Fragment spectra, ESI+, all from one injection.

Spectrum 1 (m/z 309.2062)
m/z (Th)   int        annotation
83.0859    103        C6H11+
97.1015    54         C7H13+
125.0233   53         C6H5O3+ loss of C12H24O
167.1424   999        C11H19O+ loss of C7H10O3
168.1465   65
Best ion formula, uncertain: C18H29O4+. Eluted at 11.1 min.
Structure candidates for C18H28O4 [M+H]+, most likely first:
methyl 11-(3-hydroxyphenoxy)undecanoate, COC(=O)CCCCCCCCCCOc1cccc(O)c1: 22%
11-(2-methoxyphenoxy)undecanoic acid, COc1ccccc1OCCCCCCCCCCC(=O)O: 5%
11-(3-methoxyphenoxy)undecanoic acid, COc1cccc(OCCCCCCCCCCC(=O)O)c1: 4%
none of these: 69%

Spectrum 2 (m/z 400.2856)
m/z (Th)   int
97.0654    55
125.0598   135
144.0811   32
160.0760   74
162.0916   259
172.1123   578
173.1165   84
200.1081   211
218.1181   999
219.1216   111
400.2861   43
Formula candidates: C25H38NO3+ (82% of fragment height). Top candidate: [M+H]+ of C25H37NO3. Assuming C25H38NO3+: fragment formulas: 218.1181 C13H16NO2+, 172.1123 C12H14N+, 162.0916 C10H12NO+, 160.0760 C10H10NO+, 125.0598 C7H9O2+, 97.0654 C6H9O+. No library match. Eluted at 15.5 min.

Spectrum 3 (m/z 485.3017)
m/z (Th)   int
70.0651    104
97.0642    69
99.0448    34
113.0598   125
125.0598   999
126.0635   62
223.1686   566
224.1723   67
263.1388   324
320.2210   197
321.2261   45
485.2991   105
Low-mass fragments fit 125.0598 C7H9O2+, 113.0598 C6H9O2+, 70.0651 C4H8N+. Formula candidates: C28H41N2O5+ (84% of fragment height). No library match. Eluted at 11.7 min.

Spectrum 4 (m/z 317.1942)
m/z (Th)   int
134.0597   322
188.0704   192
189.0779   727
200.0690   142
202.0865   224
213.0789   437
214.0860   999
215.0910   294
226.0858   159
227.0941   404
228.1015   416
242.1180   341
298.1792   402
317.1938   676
Likely formula C19H25NO3 ([M+H]+, ion C19H26NO3+). What was isolated is the M+1 isotope of that ion. Eluted at 12.0 min.

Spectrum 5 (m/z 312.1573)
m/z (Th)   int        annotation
128.1435   133        C8H18N+ loss of C9H5NaO3
129.1461   26
160.0365   30         C7H7NNaO2+ loss of C10H16O
312.1563   999        C17H23NNaO3+ (precursor)
Best ion formula, uncertain: C17H23NNaO3+. Eluted at 11.9 min.

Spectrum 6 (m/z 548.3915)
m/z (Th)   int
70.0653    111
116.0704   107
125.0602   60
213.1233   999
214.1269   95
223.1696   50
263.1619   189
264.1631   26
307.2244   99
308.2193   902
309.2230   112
Low-mass fragments fit 125.0602 C7H9O2+, 116.0704 C5H10NO2+, 70.0653 C4H8N+. No confident formula. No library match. Eluted at 10.8 min.

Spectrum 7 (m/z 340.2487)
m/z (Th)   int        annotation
79.0544    40         C6H7+
81.0702    24
93.0698    20
95.0853    23
97.0650    208        C6H9O+
99.0440    28
107.0857   31
113.0596   122        C6H9O2+
125.0595   999        C7H9O2+
126.0630   76
163.1482   26
223.1690   575        C14H23O2+ loss of C5H11NO2
224.1727   82
340.2444   25         C19H34NO4+ (precursor)
Likely formula C19H30O4 ([M+NH4]+, ion C19H34NO4+). Eluted at 10.9 min.

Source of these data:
Species: Burkholderia
Acquired on: impact
Medium: LB
Strain: Burkholderia multivorans CF-1
Extract: solid-phase extraction
Time: 48 h
Data set: Burkholderia trimethoprim LB
Accession: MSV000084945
